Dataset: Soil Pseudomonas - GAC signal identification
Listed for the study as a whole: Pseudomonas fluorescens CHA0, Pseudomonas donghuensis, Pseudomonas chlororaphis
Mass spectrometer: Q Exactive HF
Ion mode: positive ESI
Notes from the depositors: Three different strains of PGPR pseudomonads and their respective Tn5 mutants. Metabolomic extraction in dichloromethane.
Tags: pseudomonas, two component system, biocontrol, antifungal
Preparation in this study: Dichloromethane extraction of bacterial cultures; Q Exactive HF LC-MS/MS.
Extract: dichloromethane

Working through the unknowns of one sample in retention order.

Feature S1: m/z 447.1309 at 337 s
169.1008: 4; 179.0851: 5 "C14H11+"; 193.0759: 9 "C13H9N2+"; 197.0959: 13 "C14H13O+"; 221.0707: 8 "C14H9N2O+"; 223.0861: 5 "C14H11N2O+"; 235.0498: 4; 237.0656: 4; 249.0655: 100 "C15H9N2O2+"; 251.0812: 20 "C15H11N2O2+"; 263.0811: 7 "C16H11N2O2+"; 267.0760: 44 "C15H11N2O3+"; 269.0915: 4 "C15H13N2O3+"; 363.1121: 21 "C24H15N2O2+ (loss of C2H5NaO2)"; 429.1676: 9
Interpretation: Likely formula C26H20N2O4 ([M+Na]+, ion C26H20N2NaO4+). This ion alone may not settle the call.

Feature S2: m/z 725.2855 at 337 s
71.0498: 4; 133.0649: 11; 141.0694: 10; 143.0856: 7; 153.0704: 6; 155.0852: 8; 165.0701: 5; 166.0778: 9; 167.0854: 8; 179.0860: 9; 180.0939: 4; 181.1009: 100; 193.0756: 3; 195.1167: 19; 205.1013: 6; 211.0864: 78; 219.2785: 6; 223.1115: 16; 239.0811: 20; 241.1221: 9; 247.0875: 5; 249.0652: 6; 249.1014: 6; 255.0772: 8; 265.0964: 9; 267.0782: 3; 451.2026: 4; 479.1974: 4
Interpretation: Fragments with one fitting formula: 155.0852 C12H11+, 153.0704 C12H9+, 143.0856 C11H11+.

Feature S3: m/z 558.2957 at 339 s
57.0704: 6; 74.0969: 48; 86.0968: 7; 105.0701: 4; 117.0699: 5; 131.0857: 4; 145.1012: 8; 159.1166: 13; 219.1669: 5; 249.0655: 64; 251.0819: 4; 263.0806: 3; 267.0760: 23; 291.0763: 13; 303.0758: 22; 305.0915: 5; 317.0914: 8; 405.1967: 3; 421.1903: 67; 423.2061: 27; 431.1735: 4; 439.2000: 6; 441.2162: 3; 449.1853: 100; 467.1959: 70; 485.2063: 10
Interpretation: Fragments with one fitting formula: 159.1166 C12H15+, 145.1012 C11H13+, 86.0968 C5H12N+, 74.0969 C4H12N+.
